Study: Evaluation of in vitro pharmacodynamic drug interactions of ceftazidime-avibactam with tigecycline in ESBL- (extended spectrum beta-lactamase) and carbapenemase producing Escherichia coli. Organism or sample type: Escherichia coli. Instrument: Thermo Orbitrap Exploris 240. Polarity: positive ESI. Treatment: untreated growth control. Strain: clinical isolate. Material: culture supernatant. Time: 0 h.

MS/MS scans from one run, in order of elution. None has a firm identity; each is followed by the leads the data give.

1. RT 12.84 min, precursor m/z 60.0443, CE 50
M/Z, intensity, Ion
42.034, 240, C2H4N+
42.975, 16, 
43.018, 303, C2H3O+
46.661, 18, 
55.122, 20, 
60.044, 1000, C2H6NO+ precursor
ID: Composition C2H6NO+; not identified further. May be an in-source fragment.

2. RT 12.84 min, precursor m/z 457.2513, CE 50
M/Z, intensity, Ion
70.065, 1000, C4H8N+
84.081, 112, C5H10N+
127.087, 67, C6H11N2O+
260.271, 48, 
457.256, 140, C18H33N8O6+ precursor
ID: Tentative composition C18H33N8O6+.

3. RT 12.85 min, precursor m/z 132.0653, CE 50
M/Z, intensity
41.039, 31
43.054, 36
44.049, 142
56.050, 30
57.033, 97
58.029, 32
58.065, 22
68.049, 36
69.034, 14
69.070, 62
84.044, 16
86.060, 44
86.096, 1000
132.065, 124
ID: Composition C5H10NO3+; not identified further. Some main peaks are unassigned, so the spectrum may be mixed. The spectrum may be mixed.

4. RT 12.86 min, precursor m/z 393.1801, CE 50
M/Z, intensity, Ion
70.029, 47, C3H4NO+
70.065, 47, C4H8N+
84.081, 1000, C5H10N+
129.102, 117, C6H13N2O+
182.945, 23, 
364.316, 26, 
ID: Tentatively Lys-Met-Asp, CSCCC(NC(=O)C(N)CCCCN)C(=O)NC(CC(=O)O)C(=O)O or a related isomer (C15H28N4O6S, [M+H]+).

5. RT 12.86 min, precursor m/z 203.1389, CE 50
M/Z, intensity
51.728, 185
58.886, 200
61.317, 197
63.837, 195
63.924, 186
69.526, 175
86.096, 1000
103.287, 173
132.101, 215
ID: Ion C9H19N2O3+, likely [M+H]+ of C9H18N2O3; structure open. Some main peaks are unassigned, so the spectrum may be mixed.

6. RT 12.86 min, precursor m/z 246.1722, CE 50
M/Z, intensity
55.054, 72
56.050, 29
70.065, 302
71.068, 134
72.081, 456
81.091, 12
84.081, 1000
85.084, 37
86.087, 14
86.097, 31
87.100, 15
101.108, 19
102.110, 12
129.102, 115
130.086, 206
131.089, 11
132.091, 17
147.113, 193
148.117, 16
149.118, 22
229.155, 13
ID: Small ions: 84.081 C5H10N+, 72.081 C4H10N+, 70.065 C4H8N+, 55.054 C4H7+. Often a marker: 84.081 (lysine or pipecolate immonium), 70.065 (proline immonium); isomers are possible. The spectrum may be mixed.

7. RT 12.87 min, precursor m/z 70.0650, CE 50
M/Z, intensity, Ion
43.054, 11, C3H7+
68.049, 6, 
70.065, 1000, C4H8N+ precursor
ID: Composition C4H8N+; not identified further.

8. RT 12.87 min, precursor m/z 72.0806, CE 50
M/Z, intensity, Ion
53.038, 14, 
55.054, 1000, C4H7+
56.049, 13, 
57.057, 151, 
72.081, 996, C4H10N+ precursor
ID: Composition C4H10N+; not identified further. May be an in-source fragment.

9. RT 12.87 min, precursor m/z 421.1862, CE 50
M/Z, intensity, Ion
60.056, 140, 
70.029, 66, C3H4NO+
70.065, 1000, C4H8N+
71.049, 28, 
97.076, 49, C5H9N2+
104.053, 46, C4H10NS+
112.087, 171, C5H10N3+
115.087, 48, C5H11N2O+
116.071, 36, 
140.082, 28, 
141.102, 31, 
150.058, 45, C5H12NO2S+
175.119, 147, C6H15N4O2+
213.087, 53, C9H13N2O4+
255.110, 45, 
272.135, 174, C10H18N5O4+
273.120, 45, 
290.147, 74, 
404.158, 36, 
421.188, 93, C15H29N6O6S+ precursor
ID: Tentatively Arg-Asp-Met, CSCCC(NC(=O)C(CC(=O)O)NC(=O)C(N)CCCN=C(N)N)C(=O)O or a related isomer (C15H28N6O6S, [M+H]+). Class: Polypeptides.
Ranked candidates for C15H28N6O6S [M+H]+: Arg-Asp-Met, CSCCC(NC(=O)C(CC(=O)O)NC(=O)C(N)CCCN=C(N)N)C(=O)O (59%); other (41%)

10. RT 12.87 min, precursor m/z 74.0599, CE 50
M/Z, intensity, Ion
44.526, 35, 
46.065, 45, C2H8N+
56.049, 948, C3H6N+
57.033, 389, C3H5O+
59.774, 29, 
65.021, 27, 
69.525, 26, 
74.060, 1000, C3H8NO+ precursor
ID: Composition C3H8NO+; not identified further. May be an in-source fragment.

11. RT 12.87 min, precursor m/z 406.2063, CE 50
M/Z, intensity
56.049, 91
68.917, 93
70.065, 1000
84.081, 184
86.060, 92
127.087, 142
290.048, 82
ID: Small ions: 127.087 C6H11N2O+, 86.060 C4H8NO+, 84.081 C5H10N+, 70.065 C4H8N+, 56.049 C3H6N+. Often a marker: 84.081 (lysine or pipecolate immonium), 70.065 (proline immonium); isomers are possible.

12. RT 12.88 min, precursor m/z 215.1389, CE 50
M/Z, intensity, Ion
70.065, 1000, C4H8N+
72.081, 38, 
116.070, 15, 
215.139, 32, C10H19N2O3+ precursor
ID: [M+H]+ of C10H18N2O3; probably H-Pro-Val-OH, CC(C)C(NC(=O)C1CCCN1)C(=O)O or a near isomer. Class: Carboxylic acids and derivatives.
Ranked candidates for C10H18N2O3 [M+H]+: H-Pro-Val-OH, CC(C)C(NC(=O)C1CCCN1)C(=O)O (78%); other (22%)

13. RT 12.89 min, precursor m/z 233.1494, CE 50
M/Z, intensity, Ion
56.049, 228, C3H6N+
57.033, 99, C3H5O+
72.081, 134, C4H10N+
74.060, 1000, C3H8NO+
86.096, 801, C5H12N+
175.087, 94, 
ID: Ion C10H21N2O4+, likely [M+H]+ of C10H20N2O4; structure open. Class: Carboxylic acids and derivatives.
Ranked candidates for C10H20N2O4 [M+H]+: Threonylleucine, CC(C)CC(NC(=O)C(N)C(C)O)C(=O)O (30%); Thr-Ile, CCC(C)C(NC(=O)C(N)C(C)O)C(=O)O (10%); other (60%)

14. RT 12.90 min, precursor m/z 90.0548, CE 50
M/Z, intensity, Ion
41.382, 11, 
44.049, 1000, C2H6N+
45.863, 11, 
53.884, 10, 
57.374, 13, 
72.081, 12, 
90.055, 52, C3H8NO2+ precursor
ID: Tentatively Alanine, CC(N)C(=O)O (C3H7NO2, [M+H]+). Class: Carboxylic acids and derivatives.
Ranked candidates for C3H7NO2 [M+H]+: Alanine, CC(N)C(=O)O (51%); Sarcosine, CNCC(=O)O (13%); other (36%)

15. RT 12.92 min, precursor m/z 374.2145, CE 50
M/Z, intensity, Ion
60.056, 180, 
70.065, 1000, C4H8N+
70.877, 62, 
72.081, 91, C4H10N+
84.081, 231, C5H10N+
101.071, 412, C4H9N2O+
112.087, 226, C5H10N3+
114.066, 191, C4H8N3O+
115.087, 234, C5H11N2O+
116.070, 280, C5H10NO2+
129.065, 293, C5H9N2O2+
129.102, 113, C6H13N2O+
130.097, 83, C5H12N3O+
158.092, 535, C6H12N3O2+
165.105, 61, 
175.120, 311, C6H15N4O2+
229.130, 124, C9H17N4O3+
286.153, 91, 
351.187, 67, 
357.188, 67, C14H25N6O5+
374.215, 515, C14H28N7O5+ precursor
ID: Ion C14H28N7O5+, likely [M+H]+ of C14H27N7O5; structure open. Class: Polypeptides.

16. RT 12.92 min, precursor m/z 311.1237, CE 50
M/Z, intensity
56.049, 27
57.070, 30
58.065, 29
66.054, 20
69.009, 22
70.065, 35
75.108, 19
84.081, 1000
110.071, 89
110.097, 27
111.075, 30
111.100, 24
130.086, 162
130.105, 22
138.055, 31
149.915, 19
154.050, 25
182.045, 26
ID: Candidate ion formulas, none certain: C14H19N2O6+ (59% of fragment height). Top candidate: [M+H]+ of C14H18N2O6. Assuming C14H19N2O6+: peaks explained: 130.086 C6H12NO2+, 84.081 C5H10N+.
